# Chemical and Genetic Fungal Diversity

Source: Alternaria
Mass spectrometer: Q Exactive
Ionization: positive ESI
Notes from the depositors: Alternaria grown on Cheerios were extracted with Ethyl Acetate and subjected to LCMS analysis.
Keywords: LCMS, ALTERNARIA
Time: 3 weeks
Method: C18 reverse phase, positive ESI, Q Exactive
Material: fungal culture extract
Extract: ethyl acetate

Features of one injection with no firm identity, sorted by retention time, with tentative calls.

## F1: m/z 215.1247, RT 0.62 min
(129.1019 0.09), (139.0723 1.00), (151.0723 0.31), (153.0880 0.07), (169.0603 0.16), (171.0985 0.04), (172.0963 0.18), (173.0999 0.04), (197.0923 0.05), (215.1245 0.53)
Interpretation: [M+H]+ of C7H14N6O2; best candidate, uncertain: 2-N,4-N-bis(methoxymethyl)-1,3,5-triazine-2,4,6-triamine, COCNc1nc(N)nc(NCOC)n1.
Chance of each structure for C7H14N6O2 [M+H]+: 2-N,4-N-bis(methoxymethyl)-1,3,5-triazine-2,4,6-triamine, COCNc1nc(N)nc(NCOC)n1: 0.64; 2-N,2-N-bis(methoxymethyl)-1,3,5-triazine-2,4,6-triamine, COCN(COC)c1nc(N)nc(N)n1: 0.10; something else: 0.26

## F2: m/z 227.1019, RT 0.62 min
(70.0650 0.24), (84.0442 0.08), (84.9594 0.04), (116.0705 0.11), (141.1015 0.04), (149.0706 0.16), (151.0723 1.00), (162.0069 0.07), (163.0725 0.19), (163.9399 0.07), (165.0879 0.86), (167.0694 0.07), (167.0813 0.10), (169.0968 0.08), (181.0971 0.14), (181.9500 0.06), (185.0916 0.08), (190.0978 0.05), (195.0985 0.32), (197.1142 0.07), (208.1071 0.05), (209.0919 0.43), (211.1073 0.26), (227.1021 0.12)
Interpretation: Ion C10H15N2O4+, likely [M+H]+ of C10H14N2O4; structure open.

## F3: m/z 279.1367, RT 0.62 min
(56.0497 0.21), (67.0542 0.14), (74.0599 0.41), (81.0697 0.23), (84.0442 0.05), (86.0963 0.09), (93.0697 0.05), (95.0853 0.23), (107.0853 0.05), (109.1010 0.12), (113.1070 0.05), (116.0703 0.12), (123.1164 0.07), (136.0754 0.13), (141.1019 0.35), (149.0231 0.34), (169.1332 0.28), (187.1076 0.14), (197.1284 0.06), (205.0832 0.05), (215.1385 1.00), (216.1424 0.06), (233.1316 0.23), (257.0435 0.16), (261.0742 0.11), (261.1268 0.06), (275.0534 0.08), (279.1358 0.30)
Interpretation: Precursor loses CH2O2 to 233.1316. Tentative formulas, best first: C11H23N2O4S+ (89% of fragment height). If right, neutral C11H22N2O4S, [M+H]+. If C11H23N2O4S+: fragment formulas: 261.1268 C11H21N2O3S+, 233.1316 C10H21N2O2S+, 215.1385 C10H19N2O3+, 197.1284 C10H17N2O2+, 187.1076 C8H15N2O3+, 169.1332 C9H17N2O+, 149.0231 C8H5O3+, 141.1019 C7H13N2O+, 136.0754 C8H10NO+, 123.1164 C9H15+, 116.0703 C5H10NO2+, 113.1070 C6H13N2+, 109.1010 C8H13+, 107.0853 C8H11+, 95.0853 C7H11+, 93.0697 C7H9+, 86.0963 C5H12N+, 84.0442 C4H6NO+, 81.0697 C6H9+, 74.0599 C3H8NO+, 67.0542 C5H7+, 56.0497 C3H6N+. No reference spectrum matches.

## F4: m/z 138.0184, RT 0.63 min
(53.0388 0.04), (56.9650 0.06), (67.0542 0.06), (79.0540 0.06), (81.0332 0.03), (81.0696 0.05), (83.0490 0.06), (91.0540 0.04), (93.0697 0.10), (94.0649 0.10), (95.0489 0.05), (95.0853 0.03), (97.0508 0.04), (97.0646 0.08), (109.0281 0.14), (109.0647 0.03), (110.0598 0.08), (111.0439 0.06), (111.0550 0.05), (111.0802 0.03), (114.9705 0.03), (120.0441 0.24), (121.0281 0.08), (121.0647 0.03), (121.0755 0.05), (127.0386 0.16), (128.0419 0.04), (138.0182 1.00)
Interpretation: Best ion formula, uncertain: C6H4NO3+. Possibly formed in the source.

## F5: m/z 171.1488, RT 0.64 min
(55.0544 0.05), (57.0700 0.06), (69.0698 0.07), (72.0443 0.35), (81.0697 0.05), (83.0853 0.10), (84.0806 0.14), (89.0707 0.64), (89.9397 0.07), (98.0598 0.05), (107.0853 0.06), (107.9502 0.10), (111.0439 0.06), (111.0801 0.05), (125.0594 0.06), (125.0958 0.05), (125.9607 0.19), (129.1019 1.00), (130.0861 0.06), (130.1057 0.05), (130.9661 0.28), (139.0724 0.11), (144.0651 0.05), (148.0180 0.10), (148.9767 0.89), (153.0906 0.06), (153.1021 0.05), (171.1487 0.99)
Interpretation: Ion C9H19N2O+, likely [M+H]+ of C9H18N2O; structure open.
Chance of each structure for C9H18N2O [M+H]+: 3-Cyclohexyl-1,1-dimethylurea, CN(C)C(=O)NC1CCCCC1: 0.18; something else: 0.82
Annotated peaks: 171.1487: C9H19N2O+ (precursor); 129.1019: C6H13N2O+ (loss of C3H6); 125.0958: C8H13O+ (loss of CH6N2); 111.0801: C7H11O+ (loss of C2H8N2); 107.0853: C8H11+ (loss of CH8N2O); 98.0598: C5H8NO+ (loss of C4H11N); 89.0707: C3H9N2O+ (loss of C6H10); 84.0806: C5H10N+ (loss of C4H9NO); 83.0853: C6H11+ (loss of C3H8N2O); 81.0697: C6H9+ (loss of C3H10N2O); 72.0443: C3H6NO+ (loss of C6H13N); 69.0698: C5H9+; 57.0700: C4H9+; 55.0544: C4H7+

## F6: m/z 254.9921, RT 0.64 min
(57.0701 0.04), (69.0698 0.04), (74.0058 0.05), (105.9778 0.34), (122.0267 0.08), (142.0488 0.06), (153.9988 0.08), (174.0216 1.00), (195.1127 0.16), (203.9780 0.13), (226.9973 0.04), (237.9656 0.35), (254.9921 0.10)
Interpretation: Ion C6H11N2O3S3+, likely [M+H]+ of C6H10N2O3S3; structure open.
Chance of each structure for C6H10N2O3S3 [M+H]+: NC1CSSSCC(C(=O)O)NC1=O (in silico): 0.11; something else: 0.89
Annotated peaks: 254.9921: C6H11N2O3S3+ (precursor); 237.9656: C6H8NO3S3+ (loss of NH3); 226.9973: C5H11N2O2S3+ (loss of CO); 203.9780: C6H6NO3S2+ (loss of H5NS); 174.0216: C6H8NO3S+ (loss of H3NS2); 153.9988: C3H8NO2S2+; 122.0267: C3H8NO2S+; 105.9778: C2H4NS2+; 74.0058: C2H4NS+; 69.0698: C5H9+; 57.0701: C4H9+

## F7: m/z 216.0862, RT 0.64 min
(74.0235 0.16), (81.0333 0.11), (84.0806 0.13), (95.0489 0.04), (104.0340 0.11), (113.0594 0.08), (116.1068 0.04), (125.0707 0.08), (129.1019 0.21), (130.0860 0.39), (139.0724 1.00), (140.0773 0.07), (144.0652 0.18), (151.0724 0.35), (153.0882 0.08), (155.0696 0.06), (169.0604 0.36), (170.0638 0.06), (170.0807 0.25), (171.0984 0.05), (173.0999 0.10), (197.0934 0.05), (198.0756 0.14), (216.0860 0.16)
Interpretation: Ion C9H14NO5+, likely [M+H]+ of C9H13NO5; structure open.

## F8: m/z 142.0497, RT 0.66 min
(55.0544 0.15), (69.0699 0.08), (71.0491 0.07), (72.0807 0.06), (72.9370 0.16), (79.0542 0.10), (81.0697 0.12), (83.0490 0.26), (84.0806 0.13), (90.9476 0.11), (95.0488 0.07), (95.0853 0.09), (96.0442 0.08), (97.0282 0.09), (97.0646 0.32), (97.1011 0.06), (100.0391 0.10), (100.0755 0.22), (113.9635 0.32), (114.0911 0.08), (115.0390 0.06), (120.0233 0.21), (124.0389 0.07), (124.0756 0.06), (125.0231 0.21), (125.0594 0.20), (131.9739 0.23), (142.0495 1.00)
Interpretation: Composition C6H8NO3+; not identified further. A better scan would help confirm this.

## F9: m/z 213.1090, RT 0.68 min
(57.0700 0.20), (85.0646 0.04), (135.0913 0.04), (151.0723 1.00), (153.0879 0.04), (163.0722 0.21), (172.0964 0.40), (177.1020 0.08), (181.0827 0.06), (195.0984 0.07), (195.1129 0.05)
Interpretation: Best ion formula, uncertain: C9H18NaO4+. This ion alone may not settle the call.
Annotated peaks: 195.0984: C9H16NaO3+ (loss of H2O); 181.0827: C8H14NaO3+ (loss of CH4O); 153.0879: C7H14NaO2+ (loss of C2H4O2); 151.0723: C7H12NaO2+ (loss of C2H6O2); 85.0646: C5H9O+; 57.0700: C4H9+

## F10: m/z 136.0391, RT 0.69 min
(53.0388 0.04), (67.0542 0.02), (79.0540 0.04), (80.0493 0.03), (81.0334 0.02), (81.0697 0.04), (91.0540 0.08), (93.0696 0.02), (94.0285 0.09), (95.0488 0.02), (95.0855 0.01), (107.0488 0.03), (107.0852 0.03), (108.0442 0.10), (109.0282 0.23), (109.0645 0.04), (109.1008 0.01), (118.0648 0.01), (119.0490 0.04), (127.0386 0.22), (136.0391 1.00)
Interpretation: Composition C7H6NO2+; not identified further.

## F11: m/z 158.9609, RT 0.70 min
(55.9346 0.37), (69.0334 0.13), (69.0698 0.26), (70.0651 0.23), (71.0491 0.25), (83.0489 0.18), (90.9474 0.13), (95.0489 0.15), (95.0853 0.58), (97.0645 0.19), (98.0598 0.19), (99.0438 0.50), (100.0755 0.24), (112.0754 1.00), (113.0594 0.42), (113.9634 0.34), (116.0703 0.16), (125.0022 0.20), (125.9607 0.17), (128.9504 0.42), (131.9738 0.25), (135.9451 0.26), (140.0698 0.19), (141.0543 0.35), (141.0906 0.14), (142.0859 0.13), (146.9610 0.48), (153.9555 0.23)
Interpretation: Reads as iron adduct ion (FeC3H5NO3+). A better scan would help confirm this.

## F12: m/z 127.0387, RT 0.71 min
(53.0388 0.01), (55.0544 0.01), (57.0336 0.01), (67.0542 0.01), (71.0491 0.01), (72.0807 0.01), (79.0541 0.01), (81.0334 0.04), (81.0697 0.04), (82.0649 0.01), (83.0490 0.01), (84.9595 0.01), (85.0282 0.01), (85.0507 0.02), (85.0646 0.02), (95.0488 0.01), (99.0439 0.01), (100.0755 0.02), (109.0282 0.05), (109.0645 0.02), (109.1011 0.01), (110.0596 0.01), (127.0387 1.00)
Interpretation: Composition C6H7O3+; not identified further.

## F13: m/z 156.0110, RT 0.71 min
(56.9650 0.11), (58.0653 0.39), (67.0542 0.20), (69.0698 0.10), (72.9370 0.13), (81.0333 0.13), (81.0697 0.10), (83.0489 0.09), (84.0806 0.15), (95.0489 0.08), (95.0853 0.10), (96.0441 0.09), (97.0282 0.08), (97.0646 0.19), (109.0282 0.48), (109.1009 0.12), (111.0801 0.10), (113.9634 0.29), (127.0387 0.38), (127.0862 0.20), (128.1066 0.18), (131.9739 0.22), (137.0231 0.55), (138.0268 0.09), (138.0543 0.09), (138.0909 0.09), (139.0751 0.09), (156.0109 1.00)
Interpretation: Composition C6H6NO2S+; not identified further. This ion alone may not settle the call.

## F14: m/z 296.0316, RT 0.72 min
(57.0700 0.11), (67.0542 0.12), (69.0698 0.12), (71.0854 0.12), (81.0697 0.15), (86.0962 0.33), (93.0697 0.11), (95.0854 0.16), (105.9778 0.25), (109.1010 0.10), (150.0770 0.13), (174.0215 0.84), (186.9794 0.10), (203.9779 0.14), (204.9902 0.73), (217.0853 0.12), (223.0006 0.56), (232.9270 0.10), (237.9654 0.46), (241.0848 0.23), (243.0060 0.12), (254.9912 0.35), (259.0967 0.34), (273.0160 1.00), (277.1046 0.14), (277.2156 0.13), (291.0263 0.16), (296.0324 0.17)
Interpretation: By mass alone: 95.0854 C7H11+, 93.0697 C7H9+, 86.0962 C5H12N+, 81.0697 C6H9+, 71.0854 C5H11+, 69.0698 C5H9+, 67.0542 C5H7+, 57.0700 C4H9+. Often a marker: 86.0962 (leucine or isoleucine immonium); isomers are possible. No confident formula. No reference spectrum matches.

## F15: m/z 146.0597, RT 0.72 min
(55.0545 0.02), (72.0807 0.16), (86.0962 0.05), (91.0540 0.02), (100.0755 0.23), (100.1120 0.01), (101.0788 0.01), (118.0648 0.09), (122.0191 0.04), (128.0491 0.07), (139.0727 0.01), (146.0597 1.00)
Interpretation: Composition C9H8NO+; not identified further. A better scan would help confirm this.
